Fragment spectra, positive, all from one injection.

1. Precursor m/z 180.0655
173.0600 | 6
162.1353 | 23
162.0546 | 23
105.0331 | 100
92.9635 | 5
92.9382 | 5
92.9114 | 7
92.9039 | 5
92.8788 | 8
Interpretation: [M+H]+ of C9H9NO3; a weak lead is Hippuric acid, O=C(O)CNC(=O)c1ccccc1 or something close to it. Class: Benzene and substituted derivatives. It comes off at 7.8 min.
Assigned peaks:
- 105.0331 C7H5O+ (loss of C2H5NO2)
- 162.0546 C9H8NO2+ (loss of H2O)
Structure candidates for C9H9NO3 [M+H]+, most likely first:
- Hippuric acid, O=C(O)CNC(=O)c1ccccc1: 0.30
- none of these: 0.70

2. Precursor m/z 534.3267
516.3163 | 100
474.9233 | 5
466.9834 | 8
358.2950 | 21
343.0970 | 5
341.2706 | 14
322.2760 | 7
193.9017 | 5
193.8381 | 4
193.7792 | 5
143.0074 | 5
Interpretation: Best ion formula, uncertain: C26H48NO10+. It comes off at 8.0 min.
Assigned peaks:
- 341.2706 C23H35NO+•
- 358.2950 C20H40NO4+ (loss of C6H8O6)
- 516.3163 C26H46NO9+ (loss of H2O)

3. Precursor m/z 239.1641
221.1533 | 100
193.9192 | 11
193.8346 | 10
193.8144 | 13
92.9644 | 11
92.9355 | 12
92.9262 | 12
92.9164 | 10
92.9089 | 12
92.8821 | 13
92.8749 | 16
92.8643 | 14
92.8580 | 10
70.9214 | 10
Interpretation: Composition C14H23O3+; not identified further. Much of the strong signal is not assigned to this ion. It comes off at 8.0 min.

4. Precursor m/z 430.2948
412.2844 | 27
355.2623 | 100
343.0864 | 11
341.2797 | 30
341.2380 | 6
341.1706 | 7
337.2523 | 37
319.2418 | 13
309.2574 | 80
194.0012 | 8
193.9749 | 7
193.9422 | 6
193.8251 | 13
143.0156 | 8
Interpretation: Best ion formula, uncertain: C26H40NO4+. A better scan would help confirm this. It comes off at 8.1 min.
Assigned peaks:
- 309.2574 C23H33+ (loss of C3H7NO4)
- 319.2418 C24H31+ (loss of C2H9NO4)
- 337.2523 C24H33O+ (loss of C2H7NO3)
- 355.2623 C24H35O2+ (loss of C2H5NO2)
- 412.2844 C26H38NO3+ (loss of H2O)

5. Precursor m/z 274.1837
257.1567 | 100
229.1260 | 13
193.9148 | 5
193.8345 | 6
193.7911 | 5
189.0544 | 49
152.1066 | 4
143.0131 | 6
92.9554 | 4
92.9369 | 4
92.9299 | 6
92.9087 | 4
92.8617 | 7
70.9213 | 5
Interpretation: Best ion formula, uncertain: C14H28NO2S+. A better scan would help confirm this. It comes off at 8.2 min.
Assigned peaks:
- 152.1066 C9H14NO+ (loss of C5H14OS)
- 229.1260 C12H21O2S+ (loss of C2H7N)
- 257.1567 C14H25O2S+ (loss of NH3)

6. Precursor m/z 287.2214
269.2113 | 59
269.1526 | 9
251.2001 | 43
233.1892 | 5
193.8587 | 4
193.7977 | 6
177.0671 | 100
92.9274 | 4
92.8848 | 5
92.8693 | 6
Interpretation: Likely formula C16H30O4 ([M+H]+, ion C16H31O4+). It comes off at 8.4 min.
Assigned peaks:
- 233.1892 C16H25O+ (loss of 3 H2O)
- 251.2001 C16H27O2+ (loss of 2 H2O)
- 269.2113 C16H29O3+ (loss of H2O)

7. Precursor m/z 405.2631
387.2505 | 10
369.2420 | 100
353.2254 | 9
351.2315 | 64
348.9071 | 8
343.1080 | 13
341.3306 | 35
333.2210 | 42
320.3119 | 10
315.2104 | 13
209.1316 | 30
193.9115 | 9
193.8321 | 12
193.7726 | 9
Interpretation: Likely formula C24H36O5 ([M+H]+, ion C24H37O5+). It comes off at 8.6 min.
Assigned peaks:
- 209.1316 C16H17+ (loss of C8H20O5)
- 315.2104 C24H27+ (loss of H10O5)
- 333.2210 C24H29O+ (loss of H8O4)
- 351.2315 C24H31O2+ (loss of 3 H2O)
- 369.2420 C24H33O3+ (loss of 2 H2O)
Structure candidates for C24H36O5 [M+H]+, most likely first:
- 3alpha,12alpha-Dihydroxy-6-oxo-5beta-chol-7-en-24-oic Acid, CC(CCC(=O)O)C1CCC2C3=CC(=O)C4CC(O)CCC4(C)C3CC(O)C21C: 0.09
- CC(CCC(=O)O)C1CC(=O)C2=C3CCC4CC(O)CCC4(C)C3CC(O)C21C: 0.06
- 6,7-diketolithocholic acid, CC(CCC(=O)O)C1CCC2C3C(=O)C(=O)C4CC(O)CCC4(C)C3CCC12C: 0.06
- 7alpha,12alpha-dihydroxy-3-oxochol-4-en-24-oate, CC(CCC(=O)O)C1CCC2C3C(O)CC4=CC(=O)CCC4(C)C3CC(O)C12C: 0.05
- none of these: 0.74

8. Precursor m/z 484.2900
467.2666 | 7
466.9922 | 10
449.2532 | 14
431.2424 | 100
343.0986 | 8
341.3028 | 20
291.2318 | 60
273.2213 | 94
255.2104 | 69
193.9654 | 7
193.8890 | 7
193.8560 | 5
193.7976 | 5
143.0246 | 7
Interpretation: [M+NH4]+ of C25H38O8; a weak lead is Androsterone glucuronide, CC12CCC3C(CCC4CC(OC5OC(C(=O)O)C(O)C(O)C5O)CCC43C)C1CCC2=O or something close to it. Class: Steroids and steroid derivatives. It comes off at 8.7 min.
Assigned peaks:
- 255.2104 C19H27+
- 273.2213 C19H29O+
- 291.2318 C19H31O2+ (loss of C6H11NO6)
- 431.2424 C25H35O6+ (loss of 2 H2O + NH3)
- 449.2532 C25H37O7+ (loss of H2O + NH3)
Structure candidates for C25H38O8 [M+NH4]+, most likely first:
- Androsterone glucuronide, CC12CCC3C(CCC4CC(OC5OC(C(=O)O)C(O)C(O)C5O)CCC43C)C1CCC2=O: 0.54
- 5alpha-dihydrotestosterone 17-O-(beta-glucuronate), CC12CCC(=O)CC1CCC1C2CCC2(C)C(OC3OC(C(=O)O)C(O)C(O)C3O)CCC12: 0.13
- CC12CCC3C(CCC4CC(OC(=O)C5OC(O)C(O)C(O)C5O)CCC43C)C1CCC2=O: 0.07
- none of these: 0.26

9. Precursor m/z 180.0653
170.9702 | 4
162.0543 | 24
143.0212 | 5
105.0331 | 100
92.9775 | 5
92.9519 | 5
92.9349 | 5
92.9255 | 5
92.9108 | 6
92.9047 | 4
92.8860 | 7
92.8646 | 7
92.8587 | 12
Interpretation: [M+H]+ of C9H9NO3; a weak lead is Hippuric acid, O=C(O)CNC(=O)c1ccccc1 or something close to it. Class: Benzene and substituted derivatives. It comes off at 8.7 min.
Assigned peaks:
- 105.0331 C7H5O+ (loss of C2H5NO2)
- 162.0543 C9H8NO2+ (loss of H2O)
Structure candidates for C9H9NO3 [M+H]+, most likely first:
- Hippuric acid, O=C(O)CNC(=O)c1ccccc1: 0.31
- none of these: 0.69

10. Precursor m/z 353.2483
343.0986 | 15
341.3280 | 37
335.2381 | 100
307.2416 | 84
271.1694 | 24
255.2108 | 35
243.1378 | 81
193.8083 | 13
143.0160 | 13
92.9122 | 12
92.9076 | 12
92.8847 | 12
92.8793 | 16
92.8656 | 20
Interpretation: Composition C24H33O2+; not identified further. A better scan would help confirm this. It comes off at 8.9 min.

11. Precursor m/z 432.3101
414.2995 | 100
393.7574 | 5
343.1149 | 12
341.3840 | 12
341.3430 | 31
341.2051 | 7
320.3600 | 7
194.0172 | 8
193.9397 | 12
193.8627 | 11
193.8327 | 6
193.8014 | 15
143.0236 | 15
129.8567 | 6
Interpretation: Composition C26H42NO4+; not identified further. Much of the strong signal is not assigned to this ion. It comes off at 9.0 min.

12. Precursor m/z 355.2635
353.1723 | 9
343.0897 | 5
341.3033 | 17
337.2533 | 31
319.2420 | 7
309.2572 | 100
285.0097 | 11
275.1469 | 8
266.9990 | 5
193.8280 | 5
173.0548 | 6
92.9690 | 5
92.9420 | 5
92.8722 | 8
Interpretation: Best ion formula, uncertain: C24H35O2+. It comes off at 9.1 min.
Assigned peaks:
- 309.2572 C23H33+ (loss of CH2O2)
- 319.2420 C24H31+ (loss of 2 H2O)

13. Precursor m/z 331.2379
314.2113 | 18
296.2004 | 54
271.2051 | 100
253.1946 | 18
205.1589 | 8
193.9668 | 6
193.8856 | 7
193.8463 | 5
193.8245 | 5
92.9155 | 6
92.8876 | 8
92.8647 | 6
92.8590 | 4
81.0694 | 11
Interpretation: Likely formula C20H27NO2 ([M+NH4]+, ion C20H31N2O2+). Class: Steroids and steroid derivatives. It comes off at 9.2 min.
Assigned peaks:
- 81.0694 C6H9+
- 205.1589 C14H21O+ (loss of C6H10N2O)
- 253.1946 C19H25+ (loss of CH6N2O2)
- 271.2051 C19H27O+ (loss of CH4N2O)
- 296.2004 C20H26NO+ (loss of H2O + NH3)
- 314.2113 C20H28NO2+ (loss of NH3)
Structure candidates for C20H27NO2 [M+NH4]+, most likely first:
- CC12CCC3C(CCC4=CC(OC#N)CCC43C)C1CCC2=O (in silico): 0.12
- CC12CCC3C(CC=C4CC(N=C=O)CCC43C)C1CCC2=O: 0.04
- none of these: 0.84

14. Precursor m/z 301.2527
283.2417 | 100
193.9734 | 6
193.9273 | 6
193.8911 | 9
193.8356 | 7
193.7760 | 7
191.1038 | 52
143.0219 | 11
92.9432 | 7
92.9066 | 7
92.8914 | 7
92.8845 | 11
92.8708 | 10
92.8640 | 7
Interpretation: Best ion formula, uncertain: C21H33O+. It comes off at 9.2 min.
Assigned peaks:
- 283.2417 C21H31+ (loss of H2O)
Structure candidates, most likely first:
- 3alpha-hydroxy-5alpha-pregnan-20-one, CC(=O)C1CCC2C3CCC4CC(O)CCC4(C)C3CCC12C as [M+H-H2O]+: 0.30
- 5alpha-Pregn-2-en-20-one, CC(=O)C1CCC2C3CCC4CC=CCC4(C)C3CCC12C as [M+H]+: 0.06
- none of these: 0.64

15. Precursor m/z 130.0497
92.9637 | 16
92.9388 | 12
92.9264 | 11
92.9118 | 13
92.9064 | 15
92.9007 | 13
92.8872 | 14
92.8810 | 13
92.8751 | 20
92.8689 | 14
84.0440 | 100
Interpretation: Likely formula C5H7NO3 ([M+H]+, ion C5H8NO3+). Much of the strong signal is not assigned to this ion. It comes off at 9.3 min.

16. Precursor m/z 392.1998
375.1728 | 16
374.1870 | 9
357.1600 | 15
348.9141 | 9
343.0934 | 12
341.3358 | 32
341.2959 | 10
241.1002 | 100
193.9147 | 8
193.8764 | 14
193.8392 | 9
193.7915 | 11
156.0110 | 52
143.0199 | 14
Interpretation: Best ion formula, uncertain: C20H30N3O3S+. Class: Benzene and substituted derivatives. It comes off at 9.4 min.
Assigned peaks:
- 156.0110 C6H6NO2S+
- 241.1002 C11H17N2O2S+ (loss of C9H13NO)
- 375.1728 C20H27N2O3S+ (loss of NH3)
Structure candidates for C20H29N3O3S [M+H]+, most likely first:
- CC(C)CN(CC(O)C(N)Cc1ccccc1)S(=O)(=O)c1ccc(N)cc1: 0.38
- CC(C)CN(CCC(N)Cc1ccc(O)cc1)S(=O)(=O)c1ccc(N)cc1 (in silico): 0.06
- none of these: 0.56

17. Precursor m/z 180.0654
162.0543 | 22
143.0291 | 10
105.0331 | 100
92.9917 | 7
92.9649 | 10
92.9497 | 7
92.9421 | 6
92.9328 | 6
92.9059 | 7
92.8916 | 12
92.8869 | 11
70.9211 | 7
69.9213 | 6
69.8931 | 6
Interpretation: [M+H]+ of C9H9NO3; a weak lead is Hippuric acid, O=C(O)CNC(=O)c1ccccc1 or something close to it. Class: Benzene and substituted derivatives. It comes off at 9.5 min.
Assigned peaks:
- 105.0331 C7H5O+ (loss of C2H5NO2)
- 162.0543 C9H8NO2+ (loss of H2O)
Structure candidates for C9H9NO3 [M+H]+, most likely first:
- Hippuric acid, O=C(O)CNC(=O)c1ccccc1: 0.30
- none of these: 0.70

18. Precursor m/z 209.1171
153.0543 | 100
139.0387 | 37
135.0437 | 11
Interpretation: Likely formula C12H16O3 ([M+H]+, ion C12H17O3+). It comes off at 9.6 min.
Assigned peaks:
- 135.0437 C8H7O2+ (loss of C4H10O)
- 139.0387 C7H7O3+ (loss of C5H10)
- 153.0543 C8H9O3+ (loss of C4H8)

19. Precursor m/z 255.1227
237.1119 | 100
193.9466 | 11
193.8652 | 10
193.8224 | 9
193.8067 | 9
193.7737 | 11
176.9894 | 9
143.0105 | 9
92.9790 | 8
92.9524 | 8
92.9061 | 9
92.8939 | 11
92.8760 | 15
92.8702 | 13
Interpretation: Best ion formula, uncertain: C13H19O5+. It comes off at 9.7 min.
Assigned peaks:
- 237.1119 C13H17O4+ (loss of H2O)

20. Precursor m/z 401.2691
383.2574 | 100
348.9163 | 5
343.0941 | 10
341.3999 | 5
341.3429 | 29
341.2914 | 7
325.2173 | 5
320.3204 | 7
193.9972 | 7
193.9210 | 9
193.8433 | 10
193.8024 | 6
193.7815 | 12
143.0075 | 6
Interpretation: Best ion formula, uncertain: C25H37O4+. A better scan would help confirm this. It comes off at 10.9 min.
Assigned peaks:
- 383.2574 C25H35O3+ (loss of H2O)

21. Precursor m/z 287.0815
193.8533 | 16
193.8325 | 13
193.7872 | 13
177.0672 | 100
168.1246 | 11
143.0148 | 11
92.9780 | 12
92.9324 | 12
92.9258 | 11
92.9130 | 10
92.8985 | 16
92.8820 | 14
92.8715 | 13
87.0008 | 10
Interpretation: Best ion formula, uncertain: C9H21O6P2+. A better scan would help confirm this. Much of the strong signal is not assigned to this ion. It comes off at 11.4 min.

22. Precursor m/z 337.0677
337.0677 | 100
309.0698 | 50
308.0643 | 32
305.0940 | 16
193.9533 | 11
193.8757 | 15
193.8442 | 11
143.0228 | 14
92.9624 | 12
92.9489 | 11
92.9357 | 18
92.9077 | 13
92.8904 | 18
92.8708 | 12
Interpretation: Best ion formula, uncertain: C23H13OS+. A better scan would help confirm this. It comes off at 11.5 min.

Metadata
Species: Homo sapiens
Instrument: LTQ Orbitrap
Method: positive ionization, DDA, LTQ Orbitrap
Treatment: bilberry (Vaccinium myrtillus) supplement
Material: urine
Time: 24 h
Dataset: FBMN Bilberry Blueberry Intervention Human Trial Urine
